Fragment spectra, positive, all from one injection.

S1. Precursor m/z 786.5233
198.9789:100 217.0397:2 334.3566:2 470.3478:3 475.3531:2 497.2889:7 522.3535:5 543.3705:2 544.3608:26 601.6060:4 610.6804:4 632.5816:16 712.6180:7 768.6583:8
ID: Tentatively the lipid PS 34:0 (C40H78NO10P, [M+Na]+). Observed at 16.3 min.
Fragment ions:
- 198.9789 = C7H4O5P+
- 497.2889 = C23H46O9P+
- 544.3608 = C25H55NO9P+
- 632.5816 = C37H78NO6+

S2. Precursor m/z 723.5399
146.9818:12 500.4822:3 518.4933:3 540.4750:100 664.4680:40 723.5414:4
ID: Tentatively the lipid SM 34:2;O2 (C39H77N2O6P, [M+Na]+). Observed at 16.4 min.
Fragment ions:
- 146.9818 = C2H5NaO4P+
- 664.4680 = C36H68NNaO6P+ (loss of C3H9N)
- 723.5414 = C39H77N2NaO6P+ (precursor)

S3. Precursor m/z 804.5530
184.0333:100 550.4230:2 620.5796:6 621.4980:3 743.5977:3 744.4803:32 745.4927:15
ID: Best ion formula, uncertain: C46H79NO8P+. A better scan would help confirm this. Observed at 16.6 min.

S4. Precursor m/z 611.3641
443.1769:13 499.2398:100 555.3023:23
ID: Best ion formula, uncertain: C40H52O3P+. Likely class: Benzene and substituted derivatives. Observed at 16.6 min.
Fragment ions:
- 443.1769 = C28H28O3P+
- 499.2398 = C32H36O3P+
- 555.3023 = C36H44O3P+ (loss of C4H8)
Candidates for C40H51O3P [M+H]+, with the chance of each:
- CC(C)(C)c1ccc(OP(Oc2ccc(-c3ccccc3)cc2)Oc2ccc(C(C)(C)C)cc2C(C)(C)C)c(C(C)(C)C)c1 (in silico), p=10%
- none of these, p=90%

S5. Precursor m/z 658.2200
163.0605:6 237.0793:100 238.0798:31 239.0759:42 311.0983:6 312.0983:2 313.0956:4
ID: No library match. Tentative formulas, best first: C29H37N3NaO13+ (score 0.12, explains 100%). Observed at 16.7 min.

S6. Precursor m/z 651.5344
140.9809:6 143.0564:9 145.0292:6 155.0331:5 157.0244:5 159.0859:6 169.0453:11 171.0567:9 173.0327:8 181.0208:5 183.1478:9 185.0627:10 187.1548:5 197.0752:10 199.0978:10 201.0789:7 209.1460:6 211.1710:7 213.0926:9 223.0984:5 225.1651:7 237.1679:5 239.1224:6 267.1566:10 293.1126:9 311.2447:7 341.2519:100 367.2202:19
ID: Ion formula C43H71O4+; adduct and structure open. A better scan would help confirm this. Much of the strong signal is not assigned to this ion. Observed at 16.8 min.

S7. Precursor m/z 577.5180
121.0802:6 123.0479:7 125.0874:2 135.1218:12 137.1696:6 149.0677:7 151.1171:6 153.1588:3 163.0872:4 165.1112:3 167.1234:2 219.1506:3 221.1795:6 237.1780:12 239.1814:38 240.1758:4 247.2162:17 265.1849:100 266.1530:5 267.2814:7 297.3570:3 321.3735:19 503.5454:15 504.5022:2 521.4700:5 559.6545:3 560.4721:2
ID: Ion formula C37H69O4+; adduct and structure open. A better scan would help confirm this. Observed at 17.0 min.

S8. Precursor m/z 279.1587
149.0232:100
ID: Ion C16H23O4+, likely [M+H]+ of C16H22O4; structure open. Likely class: Benzene and substituted derivatives. Observed at 17.0 min.
Fragment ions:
- 149.0232 = C8H5O3+
Candidates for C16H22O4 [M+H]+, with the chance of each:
- Dibutyl phthalate, CCCCOC(=O)c1ccccc1C(=O)OCCCC, p=29%
- Diisobutyl phthalate, CC(C)COC(=O)c1ccccc1C(=O)OCC(C)C, p=8%
- Octyl hydrogen phthalate, CCCCCCCCOC(=O)c1ccccc1C(=O)O, p=6%
- none of these, p=57%

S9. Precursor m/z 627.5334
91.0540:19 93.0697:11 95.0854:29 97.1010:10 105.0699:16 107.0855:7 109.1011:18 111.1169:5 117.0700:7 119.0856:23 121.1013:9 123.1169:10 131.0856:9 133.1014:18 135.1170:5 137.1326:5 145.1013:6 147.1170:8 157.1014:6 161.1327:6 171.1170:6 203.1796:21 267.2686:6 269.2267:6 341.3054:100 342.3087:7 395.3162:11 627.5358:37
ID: Best ion formula, uncertain: C41H71O4+. Observed at 17.1 min.
Fragment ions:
- 91.0540 = C7H7+
- 93.0697 = C7H9+
- 95.0854 = C7H11+
- 97.1010 = C7H13+
- 105.0699 = C8H9+
- 107.0855 = C8H11+
- 109.1011 = C8H13+
- 111.1169 = C8H15+
- 117.0700 = C9H9+
- 119.0856 = C9H11+
- 121.1013 = C9H13+
- 123.1169 = C9H15+
- 131.0856 = C10H11+
- 133.1014 = C10H13+
- 135.1170 = C10H15+
- 137.1326 = C10H17+
- 145.1013 = C11H13+
- 147.1170 = C11H15+
- 157.1014 = C12H13+
- 161.1327 = C12H17+
- 171.1170 = C13H15+
- 203.1796 = C15H23+
- 267.2686 = C18H35O+
- 269.2267 = C20H29+
- 341.3054 = C21H41O3+
- 395.3162 = C24H43O4+
- 627.5358 = C41H71O4+ (precursor)

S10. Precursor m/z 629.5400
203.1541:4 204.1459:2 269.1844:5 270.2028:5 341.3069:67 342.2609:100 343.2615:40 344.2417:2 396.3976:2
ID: Best ion formula, uncertain: C41H71O4+. The selected precursor is its M+2 isotope peak. Observed at 17.2 min.

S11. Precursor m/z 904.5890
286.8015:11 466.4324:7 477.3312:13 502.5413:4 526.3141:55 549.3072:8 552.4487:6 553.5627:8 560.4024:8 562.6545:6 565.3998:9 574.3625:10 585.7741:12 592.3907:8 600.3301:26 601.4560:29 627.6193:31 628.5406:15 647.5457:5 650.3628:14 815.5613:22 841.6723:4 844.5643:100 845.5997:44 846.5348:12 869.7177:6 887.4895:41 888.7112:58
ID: Best ion formula, uncertain: C47H87NO13P+. Observed at 17.3 min.

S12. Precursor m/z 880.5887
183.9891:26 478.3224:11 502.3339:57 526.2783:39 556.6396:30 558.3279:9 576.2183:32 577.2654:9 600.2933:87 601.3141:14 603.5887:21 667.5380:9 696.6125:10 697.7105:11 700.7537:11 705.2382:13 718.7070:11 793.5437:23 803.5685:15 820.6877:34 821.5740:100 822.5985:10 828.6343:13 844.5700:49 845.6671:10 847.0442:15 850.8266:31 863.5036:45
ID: Best ion formula, uncertain: C45H87NO13P+. A better scan would help confirm this. Observed at 17.4 min.

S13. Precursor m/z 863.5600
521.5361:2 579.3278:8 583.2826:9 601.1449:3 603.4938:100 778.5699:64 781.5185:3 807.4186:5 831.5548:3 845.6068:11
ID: Best ion formula, uncertain: C45H84O13P+. A better scan would help confirm this. Observed at 17.4 min.

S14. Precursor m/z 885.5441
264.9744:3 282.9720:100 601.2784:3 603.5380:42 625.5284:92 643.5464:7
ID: Best ion formula, uncertain: C45H83NaO13P+. A better scan would help confirm this. Observed at 17.4 min.
Fragment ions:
- 625.5284 = C36H75NaO4P+

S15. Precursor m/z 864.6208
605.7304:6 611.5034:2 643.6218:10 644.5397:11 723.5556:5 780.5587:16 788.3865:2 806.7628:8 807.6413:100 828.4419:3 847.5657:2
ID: Best ion formula, uncertain: C46H90NO11S+. A better scan would help confirm this. Observed at 17.5 min.
Fragment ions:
- 723.5556 = C43H79O6S+
- 780.5587 = C45H80O8S+•

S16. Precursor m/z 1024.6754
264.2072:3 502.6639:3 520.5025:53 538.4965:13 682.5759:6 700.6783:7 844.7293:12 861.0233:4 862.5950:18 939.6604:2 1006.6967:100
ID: Best ion formula, uncertain: C52H98NO18+. Much of the strong signal is not assigned to this ion. Observed at 17.8 min.

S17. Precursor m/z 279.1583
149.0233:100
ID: Ion C16H23O4+, likely [M+H]+ of C16H22O4; structure open. Likely class: Benzene and substituted derivatives. Observed at 17.9 min.
Fragment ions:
- 149.0233 = C8H5O3+
Candidates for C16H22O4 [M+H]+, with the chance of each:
- Dibutyl phthalate, CCCCOC(=O)c1ccccc1C(=O)OCCCC, p=27%
- Diisobutyl phthalate, CC(C)COC(=O)c1ccccc1C(=O)OCC(C)C, p=7%
- Octyl hydrogen phthalate, CCCCCCCCOC(=O)c1ccccc1C(=O)O, p=7%
- none of these, p=59%

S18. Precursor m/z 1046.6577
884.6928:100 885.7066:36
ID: [M+Na]+ of C52H97NO18; a weak lead is iGb3Cer d18:1/16:0, CCCCCCCCCCCCCC=CC(O)C(COC1OC(CO)C(OC2OC(CO)C(O)C(OC3OC(CO)C(O)C(O)C3O)C2O)C(O)C1O)NC(=O)CCCCCCCCCCCCCCC or something close to it. A better scan would help confirm this. Observed at 17.9 min.
Candidates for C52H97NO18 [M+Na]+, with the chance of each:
- CCCCCCCCCCCCCC=CC(O)C(COC1OC(CO)C(OC2OC(CO)C(OC3OC(CO)C(O)C(O)C3O)C(O)C2O)C(O)C1O)NC(=O)CCCCCCCCCCCCCCC, p=8%
- iGb3Cer d18:1/16:0, CCCCCCCCCCCCCC=CC(O)C(COC1OC(CO)C(OC2OC(CO)C(O)C(OC3OC(CO)C(O)C(O)C3O)C2O)C(O)C1O)NC(=O)CCCCCCCCCCCCCCC, p=5%
- none of these, p=87%

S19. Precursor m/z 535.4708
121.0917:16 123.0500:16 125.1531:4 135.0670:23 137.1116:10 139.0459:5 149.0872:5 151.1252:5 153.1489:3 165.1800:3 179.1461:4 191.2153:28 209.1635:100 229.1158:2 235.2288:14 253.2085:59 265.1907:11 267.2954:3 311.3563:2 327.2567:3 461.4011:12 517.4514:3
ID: Ion formula C34H63O4+; adduct and structure open. A better scan would help confirm this. Much of the strong signal is not assigned to this ion. Observed at 18.1 min.

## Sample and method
Source: Homo sapiens
Mass spectrometer: LTQ Velos ETD
Study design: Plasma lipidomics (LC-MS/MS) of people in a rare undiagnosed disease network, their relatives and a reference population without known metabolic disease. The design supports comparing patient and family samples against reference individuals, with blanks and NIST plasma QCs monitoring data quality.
Method: LC-MS/MS lipidomics positive mode
Material: blood plasma
Clinical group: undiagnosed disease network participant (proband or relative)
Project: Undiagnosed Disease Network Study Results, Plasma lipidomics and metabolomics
